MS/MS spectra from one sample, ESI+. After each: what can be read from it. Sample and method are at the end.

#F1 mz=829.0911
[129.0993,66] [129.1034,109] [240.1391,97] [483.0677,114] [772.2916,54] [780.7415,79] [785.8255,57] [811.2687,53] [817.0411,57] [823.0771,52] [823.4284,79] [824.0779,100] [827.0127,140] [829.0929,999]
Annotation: Reads as multiply charged ion. Another ion of the same compound would help confirm this. Estimated probability 0.90. The spectrum may be mixed. Observed at 324 s. Energy setting: 15.

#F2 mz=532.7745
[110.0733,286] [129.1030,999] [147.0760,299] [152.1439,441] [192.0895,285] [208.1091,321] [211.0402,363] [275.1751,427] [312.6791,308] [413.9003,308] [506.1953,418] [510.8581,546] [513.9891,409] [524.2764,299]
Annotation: Small ions: 152.1439 C10H18N+, 147.0760 C5H11N2O3+, 129.1030 C6H13N2O+. Formula: undetermined. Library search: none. The spectrum may be mixed. Observed at 338 s. Energy setting: 15.

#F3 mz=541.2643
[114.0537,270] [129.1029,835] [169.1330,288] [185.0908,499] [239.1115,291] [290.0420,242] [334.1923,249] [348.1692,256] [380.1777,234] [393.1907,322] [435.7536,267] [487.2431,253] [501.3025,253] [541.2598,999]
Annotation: Small ions: 129.1029 C6H13N2O+. Formula: undetermined. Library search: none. The spectrum may be mixed. Observed at 340 s. Energy setting: 15.

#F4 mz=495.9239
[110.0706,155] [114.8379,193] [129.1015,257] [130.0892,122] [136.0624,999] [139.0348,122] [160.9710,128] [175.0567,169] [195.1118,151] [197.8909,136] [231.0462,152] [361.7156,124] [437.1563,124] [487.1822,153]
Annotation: Small ions: 110.0706 C5H8N3+. Commonly read as 110.0706 (histidine immonium), though other structures fit. Formula: undetermined. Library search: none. The spectrum may be mixed. Observed at 345 s. Energy setting: 15.

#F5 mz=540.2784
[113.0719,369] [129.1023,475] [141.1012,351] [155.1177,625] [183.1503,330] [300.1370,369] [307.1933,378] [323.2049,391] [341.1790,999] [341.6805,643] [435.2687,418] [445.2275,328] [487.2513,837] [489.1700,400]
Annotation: Small ions: 113.0719 C5H9N2O+. Formula: undetermined. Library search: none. The spectrum may be mixed. Observed at 346 s. Energy setting: 15.

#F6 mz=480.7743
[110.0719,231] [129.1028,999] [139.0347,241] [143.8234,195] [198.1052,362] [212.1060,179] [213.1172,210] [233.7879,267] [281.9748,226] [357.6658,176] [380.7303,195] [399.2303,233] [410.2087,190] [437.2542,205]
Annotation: Small ions: 129.1028 C6H13N2O+. Formula: undetermined. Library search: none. The spectrum may be mixed. Observed at 349 s. Energy setting: 15.

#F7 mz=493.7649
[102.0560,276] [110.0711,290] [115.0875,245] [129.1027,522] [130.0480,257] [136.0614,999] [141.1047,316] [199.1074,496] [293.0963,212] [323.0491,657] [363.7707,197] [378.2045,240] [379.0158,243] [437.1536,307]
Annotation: Small ions: 129.1027 C6H13N2O+, 115.0875 C5H11N2O+, 110.0711 C5H8N3+, 102.0560 C4H8NO2+. Commonly read as 110.0711 (histidine immonium), though other structures fit. Formula: undetermined. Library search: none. The spectrum may be mixed. Observed at 371 s. Energy setting: 15.

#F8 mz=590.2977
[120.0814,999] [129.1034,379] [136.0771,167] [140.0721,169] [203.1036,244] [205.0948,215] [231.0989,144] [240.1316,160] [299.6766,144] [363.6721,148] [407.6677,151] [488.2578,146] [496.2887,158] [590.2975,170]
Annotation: Small ions: 120.0814 C8H10N+. Commonly read as 120.0814 (phenylalanine immonium), though other structures fit. Formula: undetermined. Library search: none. The spectrum may be mixed. Observed at 380 s. Energy setting: 15.

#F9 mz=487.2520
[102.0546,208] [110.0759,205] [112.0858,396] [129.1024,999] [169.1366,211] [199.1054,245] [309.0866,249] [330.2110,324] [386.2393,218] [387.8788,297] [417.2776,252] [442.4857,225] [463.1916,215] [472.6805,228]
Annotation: Small ions: 102.0546 C4H8NO2+. Formula: undetermined. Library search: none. The spectrum may be mixed. Observed at 384 s. Energy setting: 15.

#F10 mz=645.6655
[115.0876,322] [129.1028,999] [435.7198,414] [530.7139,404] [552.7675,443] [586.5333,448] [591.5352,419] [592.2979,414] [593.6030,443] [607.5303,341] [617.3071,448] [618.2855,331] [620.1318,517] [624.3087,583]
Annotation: Small ions: 129.1028 C6H13N2O+, 115.0876 C5H11N2O+. Formula: undetermined. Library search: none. The spectrum may be mixed. Observed at 386 s. Energy setting: 15.

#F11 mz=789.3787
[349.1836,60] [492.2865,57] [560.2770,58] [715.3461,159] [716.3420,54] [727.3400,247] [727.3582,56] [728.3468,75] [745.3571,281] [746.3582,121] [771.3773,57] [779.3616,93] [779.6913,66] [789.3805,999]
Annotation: Formula: undetermined. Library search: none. The spectrum may be mixed. Observed at 389 s. Energy setting: 15.

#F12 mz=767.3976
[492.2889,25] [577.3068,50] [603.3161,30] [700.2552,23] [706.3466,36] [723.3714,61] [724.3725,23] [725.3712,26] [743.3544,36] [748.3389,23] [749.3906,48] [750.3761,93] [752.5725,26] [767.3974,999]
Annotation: Precursor loses NH3 to 750.3761, H2O to 749.3906. Formula: undetermined. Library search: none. The spectrum may be mixed. Observed at 390 s. Energy setting: 15.

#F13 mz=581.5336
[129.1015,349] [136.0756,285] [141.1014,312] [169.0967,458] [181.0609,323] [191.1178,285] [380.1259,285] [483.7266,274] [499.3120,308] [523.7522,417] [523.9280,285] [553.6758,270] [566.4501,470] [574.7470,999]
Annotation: Formula: undetermined. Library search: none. The spectrum may be mixed. Observed at 395 s. Energy setting: 15.

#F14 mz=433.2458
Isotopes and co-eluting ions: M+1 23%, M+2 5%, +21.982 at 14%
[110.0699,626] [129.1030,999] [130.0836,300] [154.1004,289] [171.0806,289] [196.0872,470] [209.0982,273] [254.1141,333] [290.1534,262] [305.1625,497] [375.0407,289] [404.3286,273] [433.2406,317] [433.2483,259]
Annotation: Small ions: 129.1030 C6H13N2O+. Formula: undetermined. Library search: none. Observed at 401 s. Energy setting: 15.

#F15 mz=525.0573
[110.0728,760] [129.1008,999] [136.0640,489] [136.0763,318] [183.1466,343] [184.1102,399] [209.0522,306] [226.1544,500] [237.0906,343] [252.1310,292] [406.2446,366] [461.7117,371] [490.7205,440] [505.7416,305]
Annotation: Small ions: 136.0763 C8H10NO+. Commonly read as 136.0763 (tyrosine immonium), though other structures fit. Formula: undetermined. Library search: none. The spectrum may be mixed. Observed at 410 s. Energy setting: 15.

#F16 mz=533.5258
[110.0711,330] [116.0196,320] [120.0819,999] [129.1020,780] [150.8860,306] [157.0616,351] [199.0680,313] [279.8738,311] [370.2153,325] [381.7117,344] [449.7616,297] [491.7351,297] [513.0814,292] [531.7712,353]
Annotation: Small ions: 110.0711 C5H8N3+. Commonly read as 110.0711 (histidine immonium), though other structures fit. Formula: undetermined. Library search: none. The spectrum may be mixed. Observed at 421 s. Energy setting: 15.

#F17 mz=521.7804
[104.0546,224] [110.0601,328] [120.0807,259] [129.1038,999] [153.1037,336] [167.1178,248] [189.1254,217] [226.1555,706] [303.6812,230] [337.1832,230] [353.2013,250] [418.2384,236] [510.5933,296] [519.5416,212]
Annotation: Small ions: 120.0807 C8H10N+. Commonly read as 120.0807 (phenylalanine immonium), though other structures fit. Formula: undetermined. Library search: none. The spectrum may be mixed. Observed at 436 s. Energy setting: 15.

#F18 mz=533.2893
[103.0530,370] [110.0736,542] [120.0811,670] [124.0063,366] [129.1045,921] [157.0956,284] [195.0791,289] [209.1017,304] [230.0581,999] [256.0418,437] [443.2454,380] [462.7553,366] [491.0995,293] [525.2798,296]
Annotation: Small ions: 120.0811 C8H10N+. Commonly read as 120.0811 (phenylalanine immonium), though other structures fit. Formula: undetermined. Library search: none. The spectrum may be mixed. Observed at 445 s. Energy setting: 15.

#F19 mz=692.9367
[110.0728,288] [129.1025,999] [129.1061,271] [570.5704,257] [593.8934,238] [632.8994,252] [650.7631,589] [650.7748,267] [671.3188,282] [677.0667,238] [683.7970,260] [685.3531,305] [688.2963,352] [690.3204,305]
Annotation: Small ions: 129.1025 C6H13N2O+. Formula: undetermined. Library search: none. The spectrum may be mixed. Observed at 448 s. Energy setting: 15.

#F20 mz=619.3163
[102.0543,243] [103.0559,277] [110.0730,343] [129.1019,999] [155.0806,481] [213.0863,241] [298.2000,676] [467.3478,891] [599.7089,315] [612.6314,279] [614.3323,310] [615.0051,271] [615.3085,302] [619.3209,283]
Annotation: Small ions: 102.0543 C4H8NO2+. Formula: undetermined. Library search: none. The spectrum may be mixed. Observed at 449 s. Energy setting: 15.

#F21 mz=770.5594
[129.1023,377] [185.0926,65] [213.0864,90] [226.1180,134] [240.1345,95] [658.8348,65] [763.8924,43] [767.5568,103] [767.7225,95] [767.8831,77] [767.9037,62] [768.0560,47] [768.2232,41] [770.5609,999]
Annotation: Reads as multiply charged ion. Another ion of the same compound would help confirm this. Estimated probability 0.90. The spectrum may be mixed. Observed at 453 s. Energy setting: 15.

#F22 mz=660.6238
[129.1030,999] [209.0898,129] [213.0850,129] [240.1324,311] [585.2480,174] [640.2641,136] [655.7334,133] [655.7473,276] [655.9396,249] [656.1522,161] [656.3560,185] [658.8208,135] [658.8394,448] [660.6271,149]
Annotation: Small ions: 129.1030 C6H13N2O+. Formula: undetermined. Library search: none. The spectrum may be mixed. Observed at 460 s. Energy setting: 15.

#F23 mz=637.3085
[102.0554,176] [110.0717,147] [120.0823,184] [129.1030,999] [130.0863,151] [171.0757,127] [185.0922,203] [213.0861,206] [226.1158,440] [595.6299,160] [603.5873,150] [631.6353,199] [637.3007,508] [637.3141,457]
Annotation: Small ions: 129.1030 C6H13N2O+, 102.0554 C4H8NO2+. Formula: undetermined. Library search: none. The spectrum may be mixed. Observed at 461 s. Energy setting: 15.

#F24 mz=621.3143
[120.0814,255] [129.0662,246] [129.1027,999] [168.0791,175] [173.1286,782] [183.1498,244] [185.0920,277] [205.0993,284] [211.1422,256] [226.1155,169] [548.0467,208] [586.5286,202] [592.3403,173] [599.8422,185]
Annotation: Small ions: 129.1027 C6H13N2O+, 129.0662 C5H9N2O2+, 120.0814 C8H10N+. Commonly read as 120.0814 (phenylalanine immonium), though other structures fit. Formula: undetermined. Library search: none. The spectrum may be mixed. Observed at 463 s. Energy setting: 15.

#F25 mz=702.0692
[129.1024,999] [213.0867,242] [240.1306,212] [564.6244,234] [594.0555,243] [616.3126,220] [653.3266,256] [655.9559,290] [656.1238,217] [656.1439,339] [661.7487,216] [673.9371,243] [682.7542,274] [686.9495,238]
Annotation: Formula: undetermined. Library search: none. The spectrum may be mixed. Observed at 467 s. Energy setting: 15.

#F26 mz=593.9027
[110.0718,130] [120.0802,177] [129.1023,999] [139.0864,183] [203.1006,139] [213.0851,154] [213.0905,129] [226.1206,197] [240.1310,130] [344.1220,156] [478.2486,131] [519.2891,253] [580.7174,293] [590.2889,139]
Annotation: Small ions: 120.0802 C8H10N+. Commonly read as 120.0802 (phenylalanine immonium), though other structures fit. Formula: undetermined. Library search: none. The spectrum may be mixed. Observed at 475 s. Energy setting: 15.

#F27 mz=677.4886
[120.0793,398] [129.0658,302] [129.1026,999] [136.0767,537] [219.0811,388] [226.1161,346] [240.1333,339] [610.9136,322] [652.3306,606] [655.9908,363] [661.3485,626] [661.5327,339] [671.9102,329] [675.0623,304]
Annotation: Small ions: 136.0767 C8H10NO+, 129.1026 C6H13N2O+, 129.0658 C5H9N2O2+. Commonly read as 136.0767 (tyrosine immonium), though other structures fit. Formula: undetermined. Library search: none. The spectrum may be mixed. Observed at 477 s. Energy setting: 15.

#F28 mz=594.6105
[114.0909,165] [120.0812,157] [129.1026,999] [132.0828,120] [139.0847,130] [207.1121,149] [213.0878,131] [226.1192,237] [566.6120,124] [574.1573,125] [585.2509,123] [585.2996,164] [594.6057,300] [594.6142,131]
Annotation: Small ions: 129.1026 C6H13N2O+, 120.0812 C8H10N+. Commonly read as 120.0812 (phenylalanine immonium), though other structures fit. Formula: undetermined. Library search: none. The spectrum may be mixed. Observed at 478 s. Energy setting: 15.

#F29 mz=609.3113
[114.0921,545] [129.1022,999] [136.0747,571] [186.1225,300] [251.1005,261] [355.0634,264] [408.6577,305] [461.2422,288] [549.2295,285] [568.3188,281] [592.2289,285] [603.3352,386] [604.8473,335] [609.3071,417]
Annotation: Small ions: 114.0921 C6H12NO+. Formula: undetermined. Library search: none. The spectrum may be mixed. Observed at 495 s. Energy setting: 15.

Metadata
Acquired on: Waters SYNAPT G2-S
